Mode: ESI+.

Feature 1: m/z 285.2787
strong (>30%): 257.248 [C16H33O2+]
medium (5-30%): 103.075 [C5H11O2+] 237.223 [C16H29O+] 258.251 275.257 276.262 285.277 [precursor]
weak (<5%): 135.114 139.110 163.149 167.142 187.170 243.882 259.253
Interpretation: Likely ethyl hexadecanoate, CCCCCCCCCCCCCCCC(=O)OCC or a close isomer (C18H36O2, [M+H]+). Likely class: Fatty Acyls. (p = 0.72). RT = 636 s.
Candidates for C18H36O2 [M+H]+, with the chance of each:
  ethyl hexadecanoate, CCCCCCCCCCCCCCCC(=O)OCC, p=72%
  something else, p=28%

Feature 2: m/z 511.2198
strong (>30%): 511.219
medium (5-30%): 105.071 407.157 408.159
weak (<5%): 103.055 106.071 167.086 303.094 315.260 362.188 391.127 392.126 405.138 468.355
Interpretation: Small ions: 105.071 C8H9+, 103.055 C8H7+. RT = 570 s

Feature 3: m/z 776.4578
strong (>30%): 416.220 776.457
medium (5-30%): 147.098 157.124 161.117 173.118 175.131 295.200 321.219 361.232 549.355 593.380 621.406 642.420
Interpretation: Unknown. RT = 564 s

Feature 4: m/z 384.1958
strong (>30%): 384.194 [precursor]
medium (5-30%): 272.069 [C16H11NNaO2+]
weak (<5%): 105.072 143.086 [C11H11+] 147.074 157.102 [C12H13+] 184.996 186.977 234.082 251.087 272.111 273.074 307.222 327.228
Interpretation: Tentatively Octocrylene, CCCCC(CC)COC(=O)C(C#N)=C(c1ccccc1)c1ccccc1 (C24H27NO2, [M+Na]+). This scan alone may not settle the call. (p = 0.64). RT = 486 s.
Candidates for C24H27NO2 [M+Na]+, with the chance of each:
  Octocrylene, CCCCC(CC)COC(=O)C(C#N)=C(c1ccccc1)c1ccccc1, p=64%
  something else, p=36%

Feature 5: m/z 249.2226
strong (>30%): 231.211 [C17H27+] 249.222 [precursor]
medium (5-30%): 105.070 [C8H9+] 109.100 [C8H13+] 121.100 [C9H13+] 123.081 [C8H11O+] 133.100 [C10H13+] 135.115 137.095 147.115 151.148 [C11H19+] 161.131 175.147 [C13H19+] 205.196 [C15H25+]
Interpretation: The ion is C17H29O+. (p = 1.00). RT = 561 s

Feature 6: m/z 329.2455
strong (>30%): 249.221 [C17H29O+] 329.245 [precursor]
medium (5-30%): 121.103 133.101 [C10H13+] 135.118 149.137 163.146 189.163 [C14H21+] 207.212 [C15H27+] 231.209 250.225 295.265 296.266
weak (<5%): 109.103
Interpretation: Likely formula C20H34O2 ([M+Na]+, ion C20H34NaO2+). (p = 0.89). RT = 568 s

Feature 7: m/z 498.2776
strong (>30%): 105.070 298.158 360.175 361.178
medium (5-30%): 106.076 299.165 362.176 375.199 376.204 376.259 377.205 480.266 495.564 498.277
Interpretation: Neutral losses: H2O to 480.266. Small ions: 105.070 C8H9+. RT = 536 s

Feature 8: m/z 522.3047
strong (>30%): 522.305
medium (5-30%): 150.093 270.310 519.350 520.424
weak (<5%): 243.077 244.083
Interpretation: Ion formula probably C26H45NNaO8+. This scan alone may not settle the call. RT = 671 s

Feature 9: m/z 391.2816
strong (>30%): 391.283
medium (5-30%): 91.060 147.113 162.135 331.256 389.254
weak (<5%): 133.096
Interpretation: Ion formula probably C22H40NaO4+. This scan alone may not settle the call. RT = 557 s

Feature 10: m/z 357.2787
strong (>30%): 311.234 357.278 [precursor]
medium (5-30%): 117.070 [C9H9+] 131.085 [C10H11+] 133.101 [C10H13+] 145.103 147.118 159.116 [C12H15+] 161.132 [C12H17+] 173.134 187.150 199.149 [C15H19+] 215.180 [C16H23+] 293.227 [C22H29+]
Interpretation: The ion is C24H37O2+. Likely class: Fatty Acyls. (p = 0.99). RT = 575 s

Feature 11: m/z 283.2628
strong (>30%): 135.118 [C10H15+] 149.132 [C11H17+] 219.211 [C16H27+] 237.220 [C16H29O+] 283.263 [precursor]
medium (5-30%): 107.087 109.101 [C8H13+] 111.116 [C8H15+] 121.101 [C9H13+] 163.149 167.142 177.163 220.214 238.227
Interpretation: Likely formula C18H34O2 ([M+H]+, ion C18H35O2+). Likely class: Fatty Acyls. (p = 0.85). RT = 592 s

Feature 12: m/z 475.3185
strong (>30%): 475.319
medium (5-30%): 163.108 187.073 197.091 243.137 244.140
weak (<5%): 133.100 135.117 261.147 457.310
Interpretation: Small ions: 135.117 C10H15+, 133.100 C10H13+. RT = 535 s

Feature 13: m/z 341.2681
strong (>30%): 217.195 235.206 [C16H27O+] 281.247 [C18H33O2+]
medium (5-30%): 109.102 [C8H13+] 119.085 [C9H11+] 123.118 133.102 [C10H13+] 137.095 [C9H13O+] 147.116 [C11H15+] 151.148 [C11H19+] 161.132 [C12H17+] 193.194 [C14H25+] 218.198 236.207
Interpretation: Likely formula C20H36O4 ([M+H]+, ion C20H37O4+). (p = 0.94). RT = 530 s.
Candidates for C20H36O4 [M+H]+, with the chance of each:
  ethyl (Z,3R)-3-acetyloxyhexadec-7-enoate, CCCCCCCCC=CCCCC(CC(=O)OCC)OC(C)=O, p=10%
  something else, p=90%

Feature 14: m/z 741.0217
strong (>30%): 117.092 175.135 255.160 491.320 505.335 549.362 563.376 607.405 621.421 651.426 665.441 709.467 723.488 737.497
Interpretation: Small ions: 117.092 C6H13O2+. RT = 656 s

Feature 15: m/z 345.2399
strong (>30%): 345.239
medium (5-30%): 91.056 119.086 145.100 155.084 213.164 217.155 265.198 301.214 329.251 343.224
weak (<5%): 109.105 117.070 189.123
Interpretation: Ion formula probably C20H34NaO3+. RT = 476 s

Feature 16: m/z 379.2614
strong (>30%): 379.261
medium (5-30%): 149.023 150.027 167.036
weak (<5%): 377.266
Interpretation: The ion is C24H36NaO2+. This ion alone may not settle the call. RT = 575 s

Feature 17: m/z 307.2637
strong (>30%): 243.211 [C18H27+] 261.221 [C18H29O+] 307.263 [precursor]
medium (5-30%): 95.086 [C7H11+] 107.086 [C8H11+] 109.101 [C8H13+] 121.102 [C9H13+] 135.117 [C10H15+] 149.133 [C11H17+] 163.148 [C12H19+] 173.132 177.165 [C13H21+] 219.210 [C16H27+] 233.226 [C17H29+]
Interpretation: Tentatively the lipid FA 18:3 ethyl ester (C20H34O2, [M+H]+). (p = 0.57). RT = 568 s

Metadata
Species: Cyanobacteria
Instrument: maXis
Study: Cyanobacteria Plate 32 33 34
